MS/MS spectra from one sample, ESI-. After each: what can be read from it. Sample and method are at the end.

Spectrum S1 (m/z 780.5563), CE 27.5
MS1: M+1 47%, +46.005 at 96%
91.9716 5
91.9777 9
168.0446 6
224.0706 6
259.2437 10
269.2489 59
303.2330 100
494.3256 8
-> Likely formula C44H80NO8P ([M-H]-, ion C44H79NO8P-). Likely class: Glycerophospholipids. (p = 0.81). Retention time: 592 s.
Annotated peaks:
- 494.3256: C24H49NO7P-
- 303.2330: C20H31O2-
- 269.2489: C17H33O2-
- 259.2437: C19H31-
- 168.0446: C4H11NO4P-
Ranked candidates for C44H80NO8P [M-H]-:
- 0.12 CCCCCC=CCC=CCC=CCC=CCCCC(=O)OC(COC(=O)CCCCCCCCCCCCCCCC)COP(=O)(O)OCCN(C)C (in silico)
- 0.04 CCCCCC=CCC=CCC=CCC=CCCCC(=O)OCC(COP(=O)(O)OCCN(C)C)OC(=O)CCCCCCCCCCCCCCCC (in silico)
- 0.84 something else

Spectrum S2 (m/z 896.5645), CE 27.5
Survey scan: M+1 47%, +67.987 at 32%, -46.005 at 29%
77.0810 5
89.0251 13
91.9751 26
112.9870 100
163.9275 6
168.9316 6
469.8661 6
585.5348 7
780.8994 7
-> Ion formula probably C48H83NO12P-. Another ion of the same compound would help confirm this. Retention time: 592 s.

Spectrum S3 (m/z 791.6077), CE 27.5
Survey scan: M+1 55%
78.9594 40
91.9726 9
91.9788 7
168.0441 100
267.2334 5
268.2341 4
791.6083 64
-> Tentatively the lipid SM 41:5;O2 (C46H85N2O6P, [M-H]-). This scan alone may not settle the call. (p = 0.74). Retention time: 595 s.
Annotated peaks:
- 791.6083: C46H84N2O6P- precursor
- 267.2334: C17H31O2-
- 168.0441: C4H11NO4P-
- 78.9594: O3P-

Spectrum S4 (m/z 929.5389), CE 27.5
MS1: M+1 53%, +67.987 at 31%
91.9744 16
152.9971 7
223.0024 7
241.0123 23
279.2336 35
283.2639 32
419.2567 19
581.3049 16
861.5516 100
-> Probably PI 36:2, C45H83O13P, as [M-H+HCOONa]-. Another ion of the same compound would help confirm this. (p = 0.90). Retention time: 595 s.
Annotated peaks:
- 581.3049: C25H51NaO11P-
- 283.2639: C18H35O2-

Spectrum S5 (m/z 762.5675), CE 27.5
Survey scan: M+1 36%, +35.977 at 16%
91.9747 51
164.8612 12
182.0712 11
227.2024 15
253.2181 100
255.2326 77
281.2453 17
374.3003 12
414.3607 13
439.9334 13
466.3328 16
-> Likely formula C40H80NO7P ([M+HCOO]-, ion C41H81NO9P-). (p = 0.73). Retention time: 601 s.
Annotated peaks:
- 466.3328: C23H49NO6P-
- 414.3607: C24H48NO4-
- 255.2326: C16H31O2-
- 253.2181: C16H29O2-
- 227.2024: C14H27O2-

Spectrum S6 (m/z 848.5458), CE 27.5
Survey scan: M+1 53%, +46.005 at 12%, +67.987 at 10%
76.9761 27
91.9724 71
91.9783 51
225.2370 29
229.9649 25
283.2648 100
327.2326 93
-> Ion formula probably C47H79NO10P-. This scan alone may not settle the call. (p = 0.70). Retention time: 604 s.
Annotated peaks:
- 283.2648: C18H35O2-

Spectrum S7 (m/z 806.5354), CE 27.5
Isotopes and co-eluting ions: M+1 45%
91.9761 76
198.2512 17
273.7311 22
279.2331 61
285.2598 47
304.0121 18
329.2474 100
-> Ion formula probably C45H77NO9P-. (p = 0.61). Retention time: 604 s.
Annotated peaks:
- 329.2474: C22H33O2-
- 285.2598: C21H33-
- 279.2331: C18H31O2-
Ranked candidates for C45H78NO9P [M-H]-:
- 0.05 CCCCCC=CCC=CCC=CCC=CCC=CCCC(=O)OCC(COP(=O)(O)OCCNC(=O)CCCCC)OC(=O)CCCCCCCCCCC
- 0.05 CCCCCC=CCC=CCC=CCC=CCC=CCCC(=O)OCC(COP(=O)(O)OCCNC(=O)CCCCCCCCC)OC(=O)CCCCCCC
- 0.05 CCCCCC=CCC=CCC=CCC=CCC=CCCC(=O)OCC(COP(=O)(O)OCCNC(=O)CCCCCCC)OC(=O)CCCCCCCCC
- 0.85 something else

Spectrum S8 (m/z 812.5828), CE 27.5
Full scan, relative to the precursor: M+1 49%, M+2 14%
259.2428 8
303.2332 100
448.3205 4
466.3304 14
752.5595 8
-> Tentatively the lipid PC O-36:4 (C44H82NO7P, [M+HCOO]-). (p = 0.59). Retention time: 607 s.
Annotated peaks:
- 752.5595: C43H79NO7P- (C2H4O2 lost)
- 466.3304: C23H49NO6P-
- 448.3205: C23H47NO5P-
- 303.2332: C20H31O2-
- 259.2428: C19H31-

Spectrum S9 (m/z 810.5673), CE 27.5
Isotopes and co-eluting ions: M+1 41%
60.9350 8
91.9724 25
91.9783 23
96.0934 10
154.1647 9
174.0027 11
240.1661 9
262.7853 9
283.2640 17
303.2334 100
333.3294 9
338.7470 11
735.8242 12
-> Probably PC O-36:5, C44H80NO7P, as [M+HCOO]-. (p = 0.71). Retention time: 607 s.
Annotated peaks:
- 303.2334: C20H31O2-
- 283.2640: C18H35O2-

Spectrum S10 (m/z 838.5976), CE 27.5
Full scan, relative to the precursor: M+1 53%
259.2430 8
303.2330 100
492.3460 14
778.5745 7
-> Likely formula C46H84NO7P ([M+HCOO]-, ion C47H85NO9P-). (p = 0.93). Retention time: 610 s.
Annotated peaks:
- 778.5745: C45H81NO7P- (C2H4O2 lost)
- 492.3460: C25H51NO6P-
- 303.2330: C20H31O2-
- 259.2430: C19H31-

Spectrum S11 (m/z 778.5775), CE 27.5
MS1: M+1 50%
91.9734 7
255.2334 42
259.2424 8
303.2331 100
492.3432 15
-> Likely formula C45H82NO7P ([M-H]-, ion C45H81NO7P-). (p = 0.89). Retention time: 611 s.
Annotated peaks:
- 303.2331: C20H31O2-
- 259.2424: C19H31-
- 255.2334: C16H31O2-

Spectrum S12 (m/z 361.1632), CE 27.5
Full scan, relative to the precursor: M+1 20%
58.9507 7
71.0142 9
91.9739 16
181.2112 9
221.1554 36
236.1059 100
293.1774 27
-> Likely formula C17H26O4 ([M-H+HCOONa]-, ion C18H26NaO6-). Another ion of the same compound would help confirm this. (p = 0.88). Retention time: 612 s.
Annotated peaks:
- 293.1774: C17H25O4- (CHNaO2 lost)
- 221.1554: C14H21O2- (C4H5NaO4 lost)
- 71.0142: C3H3O2-

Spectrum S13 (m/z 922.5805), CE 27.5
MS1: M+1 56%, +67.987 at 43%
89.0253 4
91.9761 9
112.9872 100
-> Ion formula probably C50H85NO12P-. This scan alone may not settle the call. (p = 0.73). Retention time: 615 s.
Annotated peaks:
- 112.9872: C4HO4-
- 89.0253: C3H5O3-

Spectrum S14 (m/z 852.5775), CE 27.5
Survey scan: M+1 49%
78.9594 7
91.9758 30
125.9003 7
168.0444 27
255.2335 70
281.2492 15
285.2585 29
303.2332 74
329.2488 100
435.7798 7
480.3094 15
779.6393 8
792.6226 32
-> Tentatively the lipid PC 38:5 (C46H82NO8P, [M+HCOO]-). (p = 0.58). Retention time: 615 s.
Annotated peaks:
- 480.3094: C23H47NO7P-
- 329.2488: C22H33O2-
- 303.2332: C20H31O2-
- 285.2585: C21H33-
- 281.2492: C18H33O2-
- 255.2335: C16H31O2-
- 168.0444: C4H11NO4P-
- 78.9594: O3P-

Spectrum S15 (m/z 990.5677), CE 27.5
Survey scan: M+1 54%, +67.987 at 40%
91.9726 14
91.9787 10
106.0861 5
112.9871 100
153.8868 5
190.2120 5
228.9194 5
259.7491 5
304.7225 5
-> Ion formula probably C51H86NNaO14P-. Another ion of the same compound would help confirm this. (p = 0.73). Retention time: 615 s.

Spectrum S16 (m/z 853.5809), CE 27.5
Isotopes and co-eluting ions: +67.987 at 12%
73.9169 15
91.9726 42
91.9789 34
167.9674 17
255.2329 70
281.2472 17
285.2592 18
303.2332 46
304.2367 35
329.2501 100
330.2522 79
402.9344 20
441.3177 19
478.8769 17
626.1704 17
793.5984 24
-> Ion formula probably C47H83NO10P-. What was isolated is the M+1 isotope of that ion. Retention time: 615 s.

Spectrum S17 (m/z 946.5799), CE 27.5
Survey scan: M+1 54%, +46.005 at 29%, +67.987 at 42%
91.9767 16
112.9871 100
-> Tentatively the lipid PS 44:8 (C50H82NO10P, [M+CH3COO]-). This scan alone may not settle the call. (p = 0.67). Retention time: 615 s.
Annotated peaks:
- 112.9871: C4HO4-

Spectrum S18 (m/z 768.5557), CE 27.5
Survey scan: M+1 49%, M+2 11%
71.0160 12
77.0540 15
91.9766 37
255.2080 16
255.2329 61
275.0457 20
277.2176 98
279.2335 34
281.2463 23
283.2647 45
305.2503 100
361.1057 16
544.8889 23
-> Likely formula C43H80NO8P ([M-H]-, ion C43H79NO8P-). (p = 0.90). Retention time: 618 s.
Annotated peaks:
- 305.2503: C20H33O2-
- 283.2647: C18H35O2-
- 279.2335: C18H31O2-
- 277.2176: C18H29O2-
- 255.2329: C16H31O2-
Ranked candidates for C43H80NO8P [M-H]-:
- 0.29 PE-NMe2(18:3(9Z,12Z,15Z)/18:0), CCC=CCC=CCC=CCCCCCCCC(=O)OCC(COP(=O)(O)OCCN(C)C)OC(=O)CCCCCCCCCCCCCCCCC
- 0.71 something else

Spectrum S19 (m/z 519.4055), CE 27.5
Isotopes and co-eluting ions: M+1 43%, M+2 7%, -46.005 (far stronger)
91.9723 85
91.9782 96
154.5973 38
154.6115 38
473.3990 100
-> Ion formula probably C32H55O5-. Some main peaks are unassigned, so the spectrum may be mixed. Retention time: 619 s.

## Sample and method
Organism or sample type: Mus musculus
Acquired on: Thermo Q Exactive Orbitrap
Material: blood plasma
Medium: high-fat diet
Treatment: dimethyl fumarate
This injection: chromatography: Reversed phase; Thermo Acclaim C30 (150 x 2.1mm,3um); sample source: Plasma; diet: HFD
Study: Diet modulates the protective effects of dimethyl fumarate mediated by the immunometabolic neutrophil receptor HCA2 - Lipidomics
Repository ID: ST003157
